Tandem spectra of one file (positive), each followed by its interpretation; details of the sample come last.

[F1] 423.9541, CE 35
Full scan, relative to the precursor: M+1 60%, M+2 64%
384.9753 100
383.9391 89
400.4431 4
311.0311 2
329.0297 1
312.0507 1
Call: Reads as inorganic or metal-containing ion. RT = 10.0 min

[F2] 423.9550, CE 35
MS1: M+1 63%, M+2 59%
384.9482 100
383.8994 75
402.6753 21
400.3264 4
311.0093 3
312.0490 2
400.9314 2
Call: Reads as inorganic or metal-containing ion. RT = 10.1 min

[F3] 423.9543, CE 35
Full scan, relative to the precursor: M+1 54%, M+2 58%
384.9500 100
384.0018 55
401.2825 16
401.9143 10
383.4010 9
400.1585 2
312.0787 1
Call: Reads as inorganic or metal-containing ion. A better scan would help confirm this. RT = 10.2 min

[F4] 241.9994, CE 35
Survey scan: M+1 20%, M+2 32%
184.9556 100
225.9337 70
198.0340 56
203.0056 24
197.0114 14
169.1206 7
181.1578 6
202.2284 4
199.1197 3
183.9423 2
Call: Reads as inorganic or metal-containing ion. A better scan would help confirm this. RT = 10.2 min

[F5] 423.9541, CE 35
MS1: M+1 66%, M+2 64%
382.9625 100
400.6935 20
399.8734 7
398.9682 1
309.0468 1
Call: Reads as inorganic or metal-containing ion. RT = 10.0 min

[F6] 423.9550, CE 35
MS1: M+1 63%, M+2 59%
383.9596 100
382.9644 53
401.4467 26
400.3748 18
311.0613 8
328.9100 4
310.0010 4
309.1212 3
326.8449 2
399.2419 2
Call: Reads as inorganic or metal-containing ion. A better scan would help confirm this. RT = 10.1 min

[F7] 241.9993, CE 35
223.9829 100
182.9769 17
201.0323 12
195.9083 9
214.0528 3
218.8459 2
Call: Reads as inorganic or metal-containing ion. RT = 10.4 min

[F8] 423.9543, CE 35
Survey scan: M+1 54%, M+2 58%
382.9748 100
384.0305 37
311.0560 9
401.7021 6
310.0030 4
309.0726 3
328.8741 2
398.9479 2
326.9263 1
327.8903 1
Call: Reads as inorganic or metal-containing ion. A better scan would help confirm this. RT = 10.2 min

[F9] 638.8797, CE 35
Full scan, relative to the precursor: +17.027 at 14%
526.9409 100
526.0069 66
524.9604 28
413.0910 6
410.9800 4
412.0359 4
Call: Reads as inorganic or metal-containing ion. A better scan would help confirm this. RT = 10.1 min

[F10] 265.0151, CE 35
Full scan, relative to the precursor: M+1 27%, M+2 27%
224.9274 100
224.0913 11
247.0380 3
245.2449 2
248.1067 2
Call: Reads as inorganic or metal-containing ion. A better scan would help confirm this. RT = 10.5 min

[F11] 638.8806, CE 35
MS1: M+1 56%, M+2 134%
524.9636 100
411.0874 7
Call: Reads as inorganic or metal-containing ion. A better scan would help confirm this. RT = 10.2 min

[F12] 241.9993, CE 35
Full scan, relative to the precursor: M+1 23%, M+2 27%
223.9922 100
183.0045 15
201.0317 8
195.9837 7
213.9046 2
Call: Reads as inorganic or metal-containing ion. A better scan would help confirm this. RT = 10.4 min

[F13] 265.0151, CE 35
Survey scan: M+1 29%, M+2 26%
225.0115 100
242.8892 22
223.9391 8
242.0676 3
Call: Reads as inorganic or metal-containing ion. A better scan would help confirm this. RT = 10.4 min

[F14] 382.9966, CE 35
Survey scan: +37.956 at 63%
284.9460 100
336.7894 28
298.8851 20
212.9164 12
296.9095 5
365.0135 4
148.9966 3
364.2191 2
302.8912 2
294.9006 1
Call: Reads as inorganic or metal-containing ion. RT = 10.7 min

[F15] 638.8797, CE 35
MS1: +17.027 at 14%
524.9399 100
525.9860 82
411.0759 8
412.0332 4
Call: Reads as inorganic or metal-containing ion. RT = 10.1 min

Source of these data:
Listed for the study as a whole: Petroselinum crispum, blank sample
Mass spectrometer: LTQ-FT (Thermo Fisher Scientific)
Sample: cultivar: Paramount; tissue: root; treatment: cultivation shelf grown, 15N labeled
Project: LC-MS analysis of parsley
